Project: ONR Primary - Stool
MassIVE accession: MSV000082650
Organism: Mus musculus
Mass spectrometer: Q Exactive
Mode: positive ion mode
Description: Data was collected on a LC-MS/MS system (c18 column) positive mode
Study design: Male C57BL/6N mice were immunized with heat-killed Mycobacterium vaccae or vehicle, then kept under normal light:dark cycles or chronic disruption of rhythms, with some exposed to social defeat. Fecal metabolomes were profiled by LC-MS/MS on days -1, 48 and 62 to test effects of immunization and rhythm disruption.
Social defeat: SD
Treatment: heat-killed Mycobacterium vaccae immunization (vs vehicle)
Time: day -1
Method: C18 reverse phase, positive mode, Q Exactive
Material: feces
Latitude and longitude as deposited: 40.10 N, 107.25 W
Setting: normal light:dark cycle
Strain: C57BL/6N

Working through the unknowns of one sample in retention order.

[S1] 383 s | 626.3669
# BIG PEAKS, above 30% of base peak
286.068 [C8H17NO8P+]; 292.299 [C20H38N+]
# MID-SIZE PEAKS, 10-30%
310.310 [C20H40NO+]
# SMALL PEAKS, below 10%
62.061 [C2H8NO+]; 81.034 [C5H5O+]; 84.081 [C5H10N+]; 95.086 [C7H11+]; 107.064; 207.005 [C6H8O6P+]; 209.201; 213.902; 324.894; 390.278 [C20H41NO4P+]; 474.289; 534.325
Assignment: Ion formula probably C29H57NO11P+.

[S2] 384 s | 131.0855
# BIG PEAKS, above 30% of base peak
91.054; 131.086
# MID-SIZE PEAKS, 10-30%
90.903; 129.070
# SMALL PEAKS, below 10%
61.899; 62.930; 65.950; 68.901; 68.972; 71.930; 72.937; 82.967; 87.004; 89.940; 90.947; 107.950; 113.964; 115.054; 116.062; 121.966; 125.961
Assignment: Ion formula probably C10H11+.

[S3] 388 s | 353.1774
# BIG PEAKS, above 30% of base peak
335.167 [C20H20FN4+]; 353.178 [precursor]
# MID-SIZE PEAKS, 10-30%
333.153
# SMALL PEAKS, below 10%
70.952; 81.070 [C6H9+]; 90.948; 95.086 [C7H11+]; 107.086; 133.101 [C10H13+]; 134.173; 161.133 [C12H17+]; 230.140; 321.282; 331.137
Assignment: Ion C20H22FN4O+, likely [M+H]+ of C20H21FN4O; structure open. A better scan would help confirm this.

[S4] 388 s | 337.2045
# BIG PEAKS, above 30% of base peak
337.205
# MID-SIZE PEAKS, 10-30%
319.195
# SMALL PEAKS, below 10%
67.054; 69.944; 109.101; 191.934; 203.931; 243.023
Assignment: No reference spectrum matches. Tentative formulas, best first: C19H30ClN2O+ (55% of fragment height). Losses from the precursor: H2O to 319.195. By mass alone: 109.101 C8H13+, 67.054 C5H7+.

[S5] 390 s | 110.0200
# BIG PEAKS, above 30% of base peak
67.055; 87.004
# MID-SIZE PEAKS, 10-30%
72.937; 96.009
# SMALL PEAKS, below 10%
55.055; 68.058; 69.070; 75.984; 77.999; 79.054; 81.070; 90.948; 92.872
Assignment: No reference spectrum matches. No confident formula.

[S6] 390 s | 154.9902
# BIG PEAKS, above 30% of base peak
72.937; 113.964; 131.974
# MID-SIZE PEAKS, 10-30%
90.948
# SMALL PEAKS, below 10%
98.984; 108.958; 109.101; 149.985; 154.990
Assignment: Reads as inorganic or metal-containing ion.

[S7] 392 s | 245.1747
# BIG PEAKS, above 30% of base peak
67.055 [C5H7+]; 95.086 [C7H11+]; 105.070 [C8H9+]; 119.086 [C9H11+]; 121.102 [C9H13+]; 133.101 [C10H13+]; 135.117 [C10H15+]; 147.117 [C11H15+]; 161.133 [C12H17+]; 175.149; 189.164
# MID-SIZE PEAKS, 10-30%
55.905; 57.070 [C4H9+]; 63.904; 79.055 [C6H7+]; 81.070 [C6H9+]; 91.054 [C7H7+]; 107.086 [C8H11+]; 109.101 [C8H13+]; 149.133 [C11H17+]; 163.148 [C12H19+]
Assignment: Ion C13H25O4+, likely [M+H]+ of C13H24O4; structure open.

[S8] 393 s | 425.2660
# BIG PEAKS, above 30% of base peak
425.267 [precursor]
# MID-SIZE PEAKS, 10-30%
95.086 [C7H11+]
# SMALL PEAKS, below 10%
55.981; 56.019; 67.054 [C5H7+]; 81.070 [C6H9+]; 107.086 [C8H11+]; 127.916; 129.862; 135.117 [C10H15+]; 149.096 [C10H13O+]; 149.133 [C11H17+]; 159.117 [C12H15+]; 161.133 [C12H17+]; 170.141; 175.148 [C13H19+]; 189.165 [C14H21+]; 213.165 [C16H21+]
Assignment: Ion formula probably C25H38NaO4+. Another ion of the same compound would help confirm this.
